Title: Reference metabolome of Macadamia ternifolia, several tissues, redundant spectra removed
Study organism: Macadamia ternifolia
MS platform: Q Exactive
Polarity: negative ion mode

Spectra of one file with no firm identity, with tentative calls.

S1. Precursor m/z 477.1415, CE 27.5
m/z 477.1485 I 37 / m/z 344.0544 I 56 "C17H12O8-•" / m/z 337.0937 I 27 "C16H17O8-" / m/z 301.0361 I 29 "C15H9O7-" / m/z 273.0410 I 35 "C14H9O6-" / m/z 258.0176 I 32 / m/z 242.0223 I 34 / m/z 175.0397 I 92 "C10H7O3-" / m/z 160.0162 I 100 / m/z 123.0080 I 34
ID: Ion formula probably C23H25O11-. (p = 0.62).
Ranked candidates for C23H26O11 [M-H]-: COc1cc(C=CC(=O)OC2C(CO)OC(Oc3ccc(O)c(OC)c3)C(O)C2O)ccc1O (14%); COc1cc(C=CC(=O)OCC2OC(Oc3ccc(O)cc3OC)C(O)C(O)C2O)ccc1O (8%); COc1cc(C=CC(=O)OCc2cc(O)ccc2C2(O)C(O)OC(CO)C(O)C2O)ccc1O (3%); none of these (75%)

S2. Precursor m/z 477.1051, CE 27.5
m/z 477.1049 I 39 "precursor" / m/z 316.0550 I 9 / m/z 315.0518 I 89 "C16H11O7-" / m/z 301.0320 I 11 / m/z 300.0282 I 100 "C15H8O7-•" / m/z 299.0207 I 11 / m/z 272.0301 I 5 / m/z 271.0254 I 35 / m/z 255.0304 I 16 / m/z 243.0302 I 7 "C13H7O5-"
ID: Tentatively Neochilenin, COc1c(-c2ccc(OC3OC(CO)C(O)C(O)C3O)c(O)c2)oc2cc(O)cc(O)c2c1=O or a related isomer (C22H22O12, [M-H]-). (p = 0.52)

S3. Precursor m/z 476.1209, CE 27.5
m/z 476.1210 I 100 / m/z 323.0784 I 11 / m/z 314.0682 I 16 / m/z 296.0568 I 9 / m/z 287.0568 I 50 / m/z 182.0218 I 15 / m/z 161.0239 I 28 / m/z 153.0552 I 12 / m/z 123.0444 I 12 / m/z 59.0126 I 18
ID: Losses from the precursor: C6H10O5 to 314.0682, C6H12O6 to 296.0568.

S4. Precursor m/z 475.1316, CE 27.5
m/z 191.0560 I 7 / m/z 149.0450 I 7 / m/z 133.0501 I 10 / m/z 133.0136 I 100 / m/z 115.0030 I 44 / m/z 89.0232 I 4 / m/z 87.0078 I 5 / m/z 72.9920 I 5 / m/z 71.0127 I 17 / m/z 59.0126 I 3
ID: Ranked ion formulas (unconfirmed): C17H23N4O12- 0.18.

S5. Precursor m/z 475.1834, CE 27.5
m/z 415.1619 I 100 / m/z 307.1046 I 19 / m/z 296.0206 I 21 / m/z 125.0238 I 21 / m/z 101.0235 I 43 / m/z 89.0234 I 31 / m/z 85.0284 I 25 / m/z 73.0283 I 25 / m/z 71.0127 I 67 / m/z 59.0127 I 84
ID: Losses from the precursor: C2H4O2 to 415.1619. Ranked ion formulas (unconfirmed): C22H27N4O8- 0.22.

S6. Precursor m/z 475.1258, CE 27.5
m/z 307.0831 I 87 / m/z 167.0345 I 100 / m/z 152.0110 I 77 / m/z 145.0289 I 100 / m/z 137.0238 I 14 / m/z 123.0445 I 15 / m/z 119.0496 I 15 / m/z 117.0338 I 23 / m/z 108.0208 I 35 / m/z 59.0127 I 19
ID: Small ions: 108.0208 C4H2N3O-. Ranked ion formulas (unconfirmed): C16H23N6O9S- 0.16.

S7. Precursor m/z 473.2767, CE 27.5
m/z 413.2555 I 9 "C22H37O7- (C2H4O2 lost)" / m/z 335.2236 I 19 "C20H31O4-" / m/z 317.2130 I 17 / m/z 312.2271 I 11 / m/z 311.2235 I 100 "C18H31O4-" / m/z 295.2287 I 10 "C18H31O3-" / m/z 293.2130 I 10 "C18H29O3-" / m/z 195.1389 I 6 "C12H19O2-" / m/z 101.0235 I 7 / m/z 71.0127 I 5
ID: Likely formula C24H42O9 ([M-H]-, ion C24H41O9-). (p = 0.76)

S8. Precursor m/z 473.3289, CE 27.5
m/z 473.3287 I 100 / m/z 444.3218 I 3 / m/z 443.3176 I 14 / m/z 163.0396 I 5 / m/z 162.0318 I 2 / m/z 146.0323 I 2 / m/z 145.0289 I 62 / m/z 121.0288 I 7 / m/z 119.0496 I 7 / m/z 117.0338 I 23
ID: Ranked ion formulas (unconfirmed): C30H41N4O- 0.23.

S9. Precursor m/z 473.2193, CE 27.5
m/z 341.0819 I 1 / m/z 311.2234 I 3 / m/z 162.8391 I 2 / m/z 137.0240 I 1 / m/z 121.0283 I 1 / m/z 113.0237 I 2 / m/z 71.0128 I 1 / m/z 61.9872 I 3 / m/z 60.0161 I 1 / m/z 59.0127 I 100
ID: Unknown.

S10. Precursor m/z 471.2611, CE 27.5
m/z 411.2399 I 8 "C22H35O7- (C2H4O2 lost)" / m/z 333.2079 I 21 "C20H29O4-" / m/z 315.1973 I 12 / m/z 310.2114 I 11 / m/z 309.2079 I 100 "C18H29O4-" / m/z 293.2129 I 5 "C18H29O3-" / m/z 291.1974 I 23 "C18H27O3-" / m/z 101.0235 I 9 / m/z 73.0284 I 5 / m/z 71.0127 I 6
ID: Likely formula C24H40O9 ([M-H]-, ion C24H39O9-). (p = 0.87)

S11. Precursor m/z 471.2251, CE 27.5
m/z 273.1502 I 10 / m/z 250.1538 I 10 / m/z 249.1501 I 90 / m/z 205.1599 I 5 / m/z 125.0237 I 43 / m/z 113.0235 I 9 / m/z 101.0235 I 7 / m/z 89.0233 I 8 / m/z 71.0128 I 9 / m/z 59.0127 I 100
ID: Ranked ion formulas (unconfirmed): C24H31N4O6- 0.16.

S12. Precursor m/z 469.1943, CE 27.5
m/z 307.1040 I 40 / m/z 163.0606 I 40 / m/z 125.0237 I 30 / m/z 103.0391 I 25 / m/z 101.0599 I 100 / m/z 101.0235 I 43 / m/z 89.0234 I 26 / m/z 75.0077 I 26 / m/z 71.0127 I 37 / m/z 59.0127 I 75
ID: Ranked ion formulas (unconfirmed): C20H29N4O9- 0.11.

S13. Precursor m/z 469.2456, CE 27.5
m/z 451.2354 I 19 "C24H35O8- (H2O lost)" / m/z 373.2032 I 18 "C22H29O5- (C2H8O4 lost)" / m/z 351.2185 I 28 "C20H31O5-" / m/z 347.2232 I 23 "C21H31O4-" / m/z 333.2078 I 22 "C20H29O4-" / m/z 307.2295 I 16 "C19H31O3-" / m/z 174.0166 I 100 "C6H6O6-•" / m/z 142.9982 I 14 "C5H3O5-" / m/z 135.0293 I 24 "C4H7O5-" / m/z 75.0077 I 14
ID: Likely formula C24H38O9 ([M-H]-, ion C24H37O9-). (p = 0.88)

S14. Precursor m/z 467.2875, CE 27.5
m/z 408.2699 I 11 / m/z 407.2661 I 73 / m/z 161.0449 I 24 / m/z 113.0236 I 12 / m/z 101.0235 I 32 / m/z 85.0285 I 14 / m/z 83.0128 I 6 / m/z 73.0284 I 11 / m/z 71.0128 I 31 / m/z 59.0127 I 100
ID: Losses from the precursor: C2H4O2 to 407.2661. Ranked ion formulas (unconfirmed): C23H39N4O6- 0.24.

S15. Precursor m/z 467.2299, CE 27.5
m/z 449.2198 I 38 "C24H33O8- (H2O lost)" / m/z 371.1870 I 56 "C22H27O5- (C2H8O4 lost)" / m/z 349.2026 I 20 "C20H29O5-" / m/z 345.2081 I 31 "C21H29O4-" / m/z 331.1921 I 30 "C20H27O4-" / m/z 305.2126 I 26 "C19H29O3-" / m/z 174.0166 I 100 "C6H6O6-•" / m/z 142.9980 I 26 "C5H3O5-" / m/z 135.0292 I 50 / m/z 75.0077 I 41
ID: Likely formula C24H36O9 ([M-H]-, ion C24H35O9-). (p = 0.83)
